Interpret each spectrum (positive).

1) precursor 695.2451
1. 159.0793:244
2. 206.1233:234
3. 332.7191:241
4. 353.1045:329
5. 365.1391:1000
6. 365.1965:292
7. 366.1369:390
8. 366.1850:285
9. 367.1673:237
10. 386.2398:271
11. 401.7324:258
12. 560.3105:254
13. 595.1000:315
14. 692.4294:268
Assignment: Formula: undetermined. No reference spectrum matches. tR 288 s.

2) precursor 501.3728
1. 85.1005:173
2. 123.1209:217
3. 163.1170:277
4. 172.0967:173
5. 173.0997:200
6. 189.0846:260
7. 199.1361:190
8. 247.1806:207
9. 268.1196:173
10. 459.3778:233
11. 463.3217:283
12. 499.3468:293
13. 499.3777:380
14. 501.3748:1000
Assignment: Ion formula probably C26H54NaO7+. This ion alone may not settle the call. Much of the strong signal is not assigned to this ion. tR 455 s.

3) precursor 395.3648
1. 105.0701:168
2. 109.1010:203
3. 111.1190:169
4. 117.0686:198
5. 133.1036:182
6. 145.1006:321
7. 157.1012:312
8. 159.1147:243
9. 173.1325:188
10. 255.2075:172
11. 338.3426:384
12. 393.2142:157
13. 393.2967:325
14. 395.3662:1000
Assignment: Ion formula probably C29H47+. A better scan would help confirm this. tR 512 s.

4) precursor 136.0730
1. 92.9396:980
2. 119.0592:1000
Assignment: Ion formula probably C6H11NNaO+. This ion alone may not settle the call. tR 579 s.

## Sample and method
Organism or sample type: Homo sapiens
MS platform: maXis (Bruker Daltonics maXis series)
Preparation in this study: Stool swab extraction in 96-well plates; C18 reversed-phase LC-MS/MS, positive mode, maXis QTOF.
Material: human stool
Project: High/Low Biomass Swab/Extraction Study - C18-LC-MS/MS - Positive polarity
Keywords: HighBiomass, LowBiomass
MassIVE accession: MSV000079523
